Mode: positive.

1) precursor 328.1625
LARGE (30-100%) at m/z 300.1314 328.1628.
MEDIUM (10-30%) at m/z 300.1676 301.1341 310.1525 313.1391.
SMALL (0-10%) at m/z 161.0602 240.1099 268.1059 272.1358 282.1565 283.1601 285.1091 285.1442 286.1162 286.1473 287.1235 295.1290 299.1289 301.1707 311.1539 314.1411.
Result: Tentative composition C20H23O4+. What was isolated is the M+1 isotope of that ion. Retention 6.7 min.

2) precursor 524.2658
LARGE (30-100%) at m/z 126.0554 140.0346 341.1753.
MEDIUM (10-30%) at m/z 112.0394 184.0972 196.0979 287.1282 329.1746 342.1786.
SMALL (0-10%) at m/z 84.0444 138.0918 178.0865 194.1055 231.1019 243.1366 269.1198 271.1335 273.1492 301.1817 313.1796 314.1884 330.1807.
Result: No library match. No confident formula. Fragments with one fitting formula: 140.0346 C6H6NO3+, 126.0554 C6H8NO2+, 112.0394 C5H6NO2+. Retention 5.2 min.

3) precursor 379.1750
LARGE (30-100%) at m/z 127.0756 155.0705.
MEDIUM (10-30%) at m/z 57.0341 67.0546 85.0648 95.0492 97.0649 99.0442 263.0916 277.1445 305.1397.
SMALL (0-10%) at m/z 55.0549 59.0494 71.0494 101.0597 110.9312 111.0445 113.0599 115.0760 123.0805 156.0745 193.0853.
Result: Likely formula C20H26O7 ([M+H]+, ion C20H27O7+). Retention 5.0 min.
Annotated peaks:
- 305.1397 C17H21O5+
- 277.1445 C16H21O4+
- 263.0916 C14H15O5+
- 155.0705 C8H11O3+
- 127.0756 C7H11O2+
- 115.0760 C6H11O2+
- 113.0599 C6H9O2+
- 111.0445 C6H7O2+
- 101.0597 C5H9O2+
- 99.0442 C5H7O2+
- 97.0649 C6H9O+
- 95.0492 C6H7O+
- 85.0648 C5H9O+
- 71.0494 C4H7O+
- 67.0546 C5H7+
- 59.0494 C3H7O+
- 57.0341 C3H5O+
- 55.0549 C4H7+

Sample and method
Sample origin: Homo sapiens
Mass spectrometer: Q Exactive
Study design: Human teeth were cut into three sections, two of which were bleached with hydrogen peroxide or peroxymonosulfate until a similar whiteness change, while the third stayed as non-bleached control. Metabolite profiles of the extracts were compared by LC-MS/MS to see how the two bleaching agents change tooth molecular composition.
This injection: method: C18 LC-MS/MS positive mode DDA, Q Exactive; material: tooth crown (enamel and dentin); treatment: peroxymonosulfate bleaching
Dataset: phase 3 300 human teeth samples
